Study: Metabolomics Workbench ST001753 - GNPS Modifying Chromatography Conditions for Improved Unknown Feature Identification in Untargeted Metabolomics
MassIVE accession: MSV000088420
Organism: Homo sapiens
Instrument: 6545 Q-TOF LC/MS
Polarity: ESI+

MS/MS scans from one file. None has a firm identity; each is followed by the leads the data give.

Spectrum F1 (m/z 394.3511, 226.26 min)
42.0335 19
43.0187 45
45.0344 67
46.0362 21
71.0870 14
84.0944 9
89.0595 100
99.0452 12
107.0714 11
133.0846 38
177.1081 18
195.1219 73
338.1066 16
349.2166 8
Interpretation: By mass alone: 89.0595 C4H9O2+, 45.0344 C2H5O+, 43.0187 C2H3O+, 42.0335 C2H4N+.

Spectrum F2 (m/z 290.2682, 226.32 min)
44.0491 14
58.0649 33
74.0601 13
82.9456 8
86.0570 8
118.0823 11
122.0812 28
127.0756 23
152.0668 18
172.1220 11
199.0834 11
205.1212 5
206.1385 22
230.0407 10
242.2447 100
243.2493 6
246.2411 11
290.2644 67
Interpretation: By mass alone: 122.0812 C4H12NO3+, 74.0601 C3H8NO+, 58.0649 C3H8N+, 44.0491 C2H6N+.

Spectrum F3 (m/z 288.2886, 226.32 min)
43.0177 5 C2H3O+
44.0509 9
57.0702 6 C4H9+
88.0762 35 C4H10NO+
106.0859 76 C4H12NO2+
108.0856 6
130.0640 4
135.0765 4
195.1359 8
216.0771 12
216.2276 17
288.2877 100 C17H38NO2+ (precursor)
Interpretation: Tentative composition C17H38NO2+. (p = 0.87).
Structure candidates for C17H34O2 [M+NH4]+, most likely first: Methyl hexadecanoate, CCCCCCCCCCCCCCCC(=O)OC 0.14; FA 17:0, CCCCCCCCCCCCCCCCC(=O)O 0.07; not listed 0.79

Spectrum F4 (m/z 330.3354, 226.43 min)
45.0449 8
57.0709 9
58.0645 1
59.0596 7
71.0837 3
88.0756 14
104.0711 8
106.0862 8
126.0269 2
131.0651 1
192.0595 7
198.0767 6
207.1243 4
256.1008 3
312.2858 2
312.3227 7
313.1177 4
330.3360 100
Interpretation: Ion formula C20H44NO2+; adduct and structure open.

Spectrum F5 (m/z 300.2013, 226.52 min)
45.0345 97 C2H5O+
62.0604 13
89.0599 100 C4H9O2+ from *CCOCCO
93.0681 13
96.9189 4
101.0620 14
111.0414 4
123.1169 7 C9H15+
133.0854 14 C6H13O3+ from *CCOCCOCCO
152.1098 6
159.0786 6
177.1105 6
192.1726 7
210.1861 11
221.1714 10
227.2087 5
237.1146 5
300.2020 5 C12H30NO7+ (precursor)
Interpretation: [M+NH4]+ of C12H26O7, probably Hexaethylene glycol, OCCOCCOCCOCCOCCOCCO. (p = 0.87).
Structure candidates for C12H26O7 [M+NH4]+, most likely first: Hexaethylene glycol, OCCOCCOCCOCCOCCOCCO 0.87; not listed 0.13

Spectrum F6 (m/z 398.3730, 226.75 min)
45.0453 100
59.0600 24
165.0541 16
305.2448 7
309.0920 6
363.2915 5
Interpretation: Candidate ion formulas, none certain: C23H48N3O2+ 0.44. By mass alone: 59.0600 C2H7N2+.

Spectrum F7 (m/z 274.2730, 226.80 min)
43.0554 11
57.0704 5 C4H9+
58.0641 3 C3H8N+
70.0655 6 C4H8N+
71.0858 10 C5H11+
78.9846 3
88.0769 6
102.0892 9
106.0822 5
119.0785 3
159.1031 2
161.0585 3
199.0850 2
229.2343 1
230.2460 5 C14H32NO+
232.1295 4
256.2636 19 C16H34NO+
274.2733 100 C16H36NO2+ (precursor)
Interpretation: Tentatively Lauryldiethanolamine, CCCCCCCCCCCCN(CCO)CCO or a related isomer (C16H35NO2, [M+H]+). Class: Organonitrogen compounds. (p = 0.65).
Structure candidates, most likely first: Lauryldiethanolamine, CCCCCCCCCCCCN(CCO)CCO as [M+H]+ 0.43; Palmitic acid, CCCCCCCCCCCCCCCC(=O)O as [M+NH4]+ 0.11; not listed 0.46

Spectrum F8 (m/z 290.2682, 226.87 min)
43.0172 5 C2H3O+
43.0533 5 C3H7+
57.0707 19 C4H9+
58.0660 7 C3H8N+
71.0872 7
74.0605 16 C3H8NO+
85.1009 6 C6H13+
88.0767 21
98.0967 7 C6H12N+
109.1010 6 C8H13+
118.0834 5
123.1189 4
137.0963 18 C9H13O+
216.9836 11
228.2299 7
229.2345 7
242.2476 45 C15H32NO+
290.2681 100 C16H36NO3+ (precursor)
Interpretation: Tentatively N,N-bis(2-hydroxyethyl)dodecan-1-amine oxide, CCCCCCCCCCCC[N+]([O-])(CCO)CCO or a related isomer (C16H35NO3, [M+H]+). (p = 0.67).
Structure candidates for C16H35NO3 [M+H]+, most likely first: N,N-bis(2-hydroxyethyl)dodecan-1-amine oxide, CCCCCCCCCCCC[N+]([O-])(CCO)CCO 0.67; not listed 0.33
